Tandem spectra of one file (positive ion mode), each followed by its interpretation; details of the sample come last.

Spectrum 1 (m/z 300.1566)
strong (>30%): 300.1563 [C16H23NNaO3+ precursor] 147.0438 [C9H7O2+]
medium (5-30%): 86.0599 [C4H8NO+] 85.0646 [C5H9O+]
weak (<5%): 282.2054 237.1479 [C14H21O3+ (loss of C2H2NNa)] 179.1427 [C12H19O+] 179.1064 177.0880 167.0699 163.0723 [C8H12NaO2+] 163.0387 [C9H7O3+] 161.1323 148.0471 137.0959 121.1011 119.0490 [C8H7O+] 109.1010 [C8H13+] 104.0704 [C4H10NO2+] 95.0853 [C7H11+] 81.0698 69.0699 [C5H9+]
Call: Likely formula C16H23NO3 ([M+Na]+, ion C16H23NNaO3+). Eluted at 4.0 min.

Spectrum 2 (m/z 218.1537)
strong (>30%): 218.1536 [C14H20NO+ precursor] 122.0962 [C8H12N+ (loss of C6H8O)] 105.0698 [C8H9+]
medium (5-30%): 194.9823 176.9716 148.0754 [C9H10NO+ (loss of C5H10)] 69.0699 [C5H9+]
weak (<5%): 201.1281 191.1063 187.1112 177.0901 173.1322 159.1167 [C12H15+ (loss of C2H5NO)] 157.1413 146.9609 145.1010 128.9506 107.0854 106.0731 95.0855 93.0699 81.0699
Call: Likely formula C14H19NO ([M+H]+, ion C14H20NO+). Eluted at 3.9 min.

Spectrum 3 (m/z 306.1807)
strong (>30%): 165.1020 [C9H13N2O+] 70.0651 [C4H8N+]
medium (5-30%): 288.1953 166.0860 [C9H12NO2+] 149.0958 [C10H13O+] 123.1166 [C9H15+] 122.0963 [C8H12N+] 121.1011 [C9H13+] 120.0806 [C8H10N+] 114.0912 [C6H12NO+] 114.0630 113.0595 [C6H9O2+] 107.0854 [C8H11+] 105.0698 [C8H9+] 95.0854 [C7H11+] 81.0698 [C6H9+] 72.0807 [C4H10N+]
weak (<5%): 270.1849 167.1064 166.1053 109.1010 [C8H13+] 69.0699 [C5H9+]
Call: Best ion formula, uncertain: C16H24N3O3+. Eluted at 4.1 min.

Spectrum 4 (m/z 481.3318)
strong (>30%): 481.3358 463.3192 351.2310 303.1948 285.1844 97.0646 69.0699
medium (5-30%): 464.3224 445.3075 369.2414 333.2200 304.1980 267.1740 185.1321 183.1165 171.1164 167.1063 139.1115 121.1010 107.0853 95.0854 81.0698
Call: Tentative formulas, best first: C31H45O4+, score 0.66. If C31H45O4+: peaks explained: 463.3192 C31H43O3+, 369.2414 C24H33O3+, 351.2310 C24H31O2+, 333.2200 C24H29O+, 303.1948 C19H27O3+, 285.1844 C19H25O2+, 267.1740 C19H23O+, 185.1321 C14H17+, 183.1165 C14H15+, 171.1164 C13H15+, 167.1063 C10H15O2+, 139.1115 C9H15O+, 121.1010 C9H13+, 107.0853 C8H11+, 97.0646 C6H9O+, 95.0854 C7H11+, 81.0698 C6H9+, 69.0699 C5H9+. Eluted at 4.5 min.

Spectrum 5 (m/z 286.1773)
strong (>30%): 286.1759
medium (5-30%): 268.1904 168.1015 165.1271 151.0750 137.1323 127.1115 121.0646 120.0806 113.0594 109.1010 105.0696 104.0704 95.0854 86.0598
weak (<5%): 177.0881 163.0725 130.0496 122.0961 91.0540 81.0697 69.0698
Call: By mass alone: 165.1271 C11H17O+, 137.1323 C10H17+, 130.0496 C5H8NO3+, 127.1115 C8H15O+, 122.0961 C8H12N+, 121.0646 C8H9O+, 120.0806 C8H10N+, 113.0594 C6H9O2+, 109.1010 C8H13+, 105.0696 C8H9+, 104.0704 C4H10NO2+, 95.0854 C7H11+, 91.0540 C7H7+, 86.0598 C4H8NO+, 81.0697 C6H9+, 69.0698 C5H9+. Possible markers: 120.0806 (phenylalanine immonium), 91.0540 (benzyl or tropylium). Eluted at 4.3 min.

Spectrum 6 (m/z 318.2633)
strong (>30%): 273.2057 [C15H29O4+ (loss of C2H7N)] 255.1951 [C15H27O3+ (loss of C2H9NO)] 237.1846 [C15H25O2+ (loss of C2H11NO2)] 151.1116 [C10H15O+]
medium (5-30%): 272.0796 256.1984 238.1876 225.1845 [C14H25O2+ (loss of C3H11NO2)] 169.1221 [C10H17O2+] 155.1063 [C9H15O2+] 145.1012 [C11H13+] 139.1116 [C9H15O+] 133.1011 [C10H13+] 127.1116 [C8H15O+]
weak (<5%): 274.2092 219.1738 [C15H23O+ (loss of C2H13NO3)] 107.0853 105.0699 95.0855 85.0648 81.0698 71.0491 [C4H7O+]
Call: Likely formula C17H32O4 ([M+NH4]+, ion C17H36NO4+). Eluted at 3.9 min.

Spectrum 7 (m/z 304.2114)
strong (>30%): 269.1744 [C15H25O4+ (loss of H2O + NH3)] 233.1533 [C15H21O2+ (loss of H9NO3)] 183.1014 113.0596 [C6H9O2+]
medium (5-30%): 270.1778 251.1638 [C15H23O3+ (loss of 2 H2O + NH3)] 184.1047 165.0908 [C10H13O2+] 155.1064 [C9H15O2+] 137.0959 [C9H13O+] 127.1116 [C8H15O+] 123.0802 [C8H11O+]
weak (<5%): 304.2117 [C15H30NO5+ precursor] 234.1571 205.1586 [C14H21O+ (loss of CH9NO4)] 191.1427 171.1013 [C9H15O3+] 153.0906 145.1009 121.1011 119.0853 69.0334
Call: Likely formula C15H26O5 ([M+NH4]+, ion C15H30NO5+). Eluted at 4.0 min.

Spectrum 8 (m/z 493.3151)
strong (>30%): 475.3068 457.2946 [C28H41O5+ (loss of 2 H2O)] 439.2829 [C28H39O4+ (loss of 3 H2O)] 421.2723 [C28H37O3+ (loss of H8O4)] 403.2620 [C28H35O2+ (loss of H10O5)] 295.1689 283.1691 271.1325 [C17H19O3+] 123.1166 [C9H15+]
medium (5-30%): 440.2872 393.2780 [C27H37O2+] 335.2000 309.1843 299.1638 297.1845 281.1534 139.1115 [C9H15O+] 121.1009 [C9H13+] 95.0854 [C7H11+] 93.0697 [C7H9+] 81.0698 [C6H9+] 69.0698 [C5H9+]
Call: Likely formula C28H44O7 ([M+H]+, ion C28H45O7+). Class: Steroids and steroid derivatives. Eluted at 4.4 min.

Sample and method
Source: Alternaria
Instrument: Q Exactive
Study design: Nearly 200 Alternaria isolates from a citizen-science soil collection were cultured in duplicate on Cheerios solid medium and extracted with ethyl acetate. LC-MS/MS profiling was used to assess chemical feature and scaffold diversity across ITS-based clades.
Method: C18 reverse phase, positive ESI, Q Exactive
Extract: ethyl acetate
Material: fungal culture extract
Time: 3 weeks
Data set: Chemical and Genetic Fungal Diversity
Keywords: LCMS, ALTERNARIA
